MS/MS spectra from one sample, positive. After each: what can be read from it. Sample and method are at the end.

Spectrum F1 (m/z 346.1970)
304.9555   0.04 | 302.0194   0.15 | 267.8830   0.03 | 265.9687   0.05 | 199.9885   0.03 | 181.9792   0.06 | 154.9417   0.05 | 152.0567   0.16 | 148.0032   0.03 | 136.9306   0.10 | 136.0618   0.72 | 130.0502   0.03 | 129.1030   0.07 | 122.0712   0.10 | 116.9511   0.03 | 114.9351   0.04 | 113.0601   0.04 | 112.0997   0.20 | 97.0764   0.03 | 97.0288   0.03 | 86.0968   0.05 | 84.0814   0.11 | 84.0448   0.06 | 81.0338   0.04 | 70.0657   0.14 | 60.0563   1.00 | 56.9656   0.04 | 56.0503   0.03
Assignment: Tentative composition C15H28N3O6+. The call may need more than this one scan. Confidence 0.69. RT = 1.2 min.
Annotated peaks: 152.0567 C4H10NO5+; 136.0618 C4H10NO4+; 129.1030 C6H13N2O+; 122.0712 C6H8N3+; 113.0601 C6H9O2+; 86.0968 C5H12N+; 84.0814 C5H10N+; 84.0448 C4H6NO+; 81.0338 C5H5O+; 70.0657 C4H8N+

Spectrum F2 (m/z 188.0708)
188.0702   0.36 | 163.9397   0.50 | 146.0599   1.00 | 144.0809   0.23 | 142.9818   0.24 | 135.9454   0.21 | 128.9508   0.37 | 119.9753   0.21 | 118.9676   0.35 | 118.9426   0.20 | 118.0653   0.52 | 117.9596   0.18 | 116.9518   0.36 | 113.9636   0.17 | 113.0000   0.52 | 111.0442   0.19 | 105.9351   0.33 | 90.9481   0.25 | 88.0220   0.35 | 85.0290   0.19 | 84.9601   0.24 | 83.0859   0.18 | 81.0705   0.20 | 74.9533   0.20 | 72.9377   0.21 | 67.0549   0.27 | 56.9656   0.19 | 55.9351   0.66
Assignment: Tentative composition C11H10NO2+. Some main peaks are unassigned, so the spectrum may be mixed. RT = 1.5 min

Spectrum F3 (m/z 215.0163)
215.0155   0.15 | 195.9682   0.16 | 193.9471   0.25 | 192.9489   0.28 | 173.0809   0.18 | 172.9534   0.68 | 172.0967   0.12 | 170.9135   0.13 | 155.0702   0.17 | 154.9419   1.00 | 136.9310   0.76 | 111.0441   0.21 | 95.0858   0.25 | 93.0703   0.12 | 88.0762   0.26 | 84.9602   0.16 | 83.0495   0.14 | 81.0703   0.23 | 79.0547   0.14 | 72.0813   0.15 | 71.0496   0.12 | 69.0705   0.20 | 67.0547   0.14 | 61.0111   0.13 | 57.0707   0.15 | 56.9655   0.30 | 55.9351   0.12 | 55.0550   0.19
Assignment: No confident match or formula. RT = 1.5 min

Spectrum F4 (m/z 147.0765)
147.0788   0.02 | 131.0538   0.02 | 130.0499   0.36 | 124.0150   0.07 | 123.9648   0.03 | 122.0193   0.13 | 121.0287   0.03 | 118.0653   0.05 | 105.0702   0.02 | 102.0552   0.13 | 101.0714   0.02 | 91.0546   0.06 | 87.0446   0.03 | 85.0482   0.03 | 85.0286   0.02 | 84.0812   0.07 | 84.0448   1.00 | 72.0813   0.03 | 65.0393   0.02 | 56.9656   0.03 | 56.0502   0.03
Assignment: Likely Glutamine, NC(=O)CCC(N)C(=O)O (C5H10N2O3, [M+H]+). Class: Carboxylic acids and derivatives. Confidence 0.90. RT = 1.5 min.
Annotated peaks: 130.0499 C5H8NO3+ (loss of NH3); 102.0552 C4H8NO2+ (loss of CH3NO); 84.0448 C4H6NO+ (loss of CH5NO2)
Ranked candidates for C5H10N2O3 [M+H]+: Glutamine, NC(=O)CCC(N)C(=O)O (0.90); something else (0.10)

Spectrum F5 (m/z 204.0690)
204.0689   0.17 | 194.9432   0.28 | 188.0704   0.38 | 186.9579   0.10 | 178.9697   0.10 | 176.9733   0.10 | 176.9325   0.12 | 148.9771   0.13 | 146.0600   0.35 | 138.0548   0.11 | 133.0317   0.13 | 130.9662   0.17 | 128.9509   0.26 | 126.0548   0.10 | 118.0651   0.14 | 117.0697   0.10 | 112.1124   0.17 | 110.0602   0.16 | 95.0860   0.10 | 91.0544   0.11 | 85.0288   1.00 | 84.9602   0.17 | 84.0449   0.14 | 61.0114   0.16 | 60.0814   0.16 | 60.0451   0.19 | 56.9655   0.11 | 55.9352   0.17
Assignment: Small ions: 112.1124 C7H14N+, 110.0602 C6H8NO+, 95.0860 C7H11+, 85.0288 C4H5O2+, 84.0449 C4H6NO+, 60.0814 C3H10N+, 60.0451 C2H6NO+. RT = 1.8 min

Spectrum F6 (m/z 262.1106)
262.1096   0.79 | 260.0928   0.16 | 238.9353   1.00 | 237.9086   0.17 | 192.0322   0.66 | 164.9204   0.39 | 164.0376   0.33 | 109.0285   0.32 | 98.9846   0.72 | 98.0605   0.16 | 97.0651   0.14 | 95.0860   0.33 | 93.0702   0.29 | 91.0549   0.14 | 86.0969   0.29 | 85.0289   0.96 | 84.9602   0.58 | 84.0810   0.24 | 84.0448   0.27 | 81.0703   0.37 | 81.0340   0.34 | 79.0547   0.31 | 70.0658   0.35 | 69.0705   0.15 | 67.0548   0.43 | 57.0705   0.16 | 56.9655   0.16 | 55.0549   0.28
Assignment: Small ions: 98.0605 C5H8NO+, 97.0651 C6H9O+, 95.0860 C7H11+, 93.0702 C7H9+, 91.0549 C7H7+, 86.0969 C5H12N+, 85.0289 C4H5O2+, 84.0810 C5H10N+, 84.0448 C4H6NO+, 81.0703 C6H9+, 81.0340 C5H5O+, 79.0547 C6H7+, 70.0658 C4H8N+, 69.0705 C5H9+, 67.0548 C5H7+, 57.0705 C4H9+, 55.0549 C4H7+. RT = 1.9 min

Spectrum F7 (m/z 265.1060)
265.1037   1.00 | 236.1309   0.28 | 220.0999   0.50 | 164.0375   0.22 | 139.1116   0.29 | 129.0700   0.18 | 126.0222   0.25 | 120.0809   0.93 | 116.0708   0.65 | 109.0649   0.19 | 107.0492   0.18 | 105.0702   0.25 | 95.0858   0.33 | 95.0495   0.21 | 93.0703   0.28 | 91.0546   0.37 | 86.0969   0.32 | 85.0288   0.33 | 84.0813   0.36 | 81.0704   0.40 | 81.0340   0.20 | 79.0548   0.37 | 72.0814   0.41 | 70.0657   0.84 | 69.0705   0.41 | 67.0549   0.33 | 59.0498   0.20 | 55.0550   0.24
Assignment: Small ions: 129.0700 C10H9+, 120.0809 C8H10N+, 116.0708 C5H10NO2+, 105.0702 C8H9+, 95.0858 C7H11+, 95.0495 C6H7O+, 93.0703 C7H9+, 91.0546 C7H7+, 86.0969 C5H12N+, 85.0288 C4H5O2+, 84.0813 C5H10N+, 81.0704 C6H9+, 81.0340 C5H5O+, 79.0548 C6H7+, 72.0814 C4H10N+, 70.0657 C4H8N+, 69.0705 C5H9+, 67.0549 C5H7+, 59.0498 C3H7O+, 55.0550 C4H7+. RT = 2.2 min

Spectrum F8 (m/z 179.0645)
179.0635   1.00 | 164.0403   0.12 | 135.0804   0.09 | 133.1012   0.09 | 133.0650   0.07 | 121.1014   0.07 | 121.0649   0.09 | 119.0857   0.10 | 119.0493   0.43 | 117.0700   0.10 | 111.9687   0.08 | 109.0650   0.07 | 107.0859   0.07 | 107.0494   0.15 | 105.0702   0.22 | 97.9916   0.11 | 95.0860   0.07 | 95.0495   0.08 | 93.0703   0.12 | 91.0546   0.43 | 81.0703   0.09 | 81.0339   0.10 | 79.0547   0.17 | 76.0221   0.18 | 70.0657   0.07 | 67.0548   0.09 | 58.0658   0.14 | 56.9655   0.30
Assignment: Small ions: 119.0857 C9H11+, 117.0700 C9H9+, 105.0702 C8H9+, 93.0703 C7H9+, 91.0546 C7H7+, 79.0547 C6H7+, 67.0548 C5H7+. RT = 2.3 min

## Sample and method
Organism: Mus musculus
Instrument: Q Exactive
Extract: methanol-water (1:1)
Latitude and longitude as deposited: 35.19 N, 97.44 W
Material: heart slices
Method: C8 column, positive mode, Q Exactive
Study: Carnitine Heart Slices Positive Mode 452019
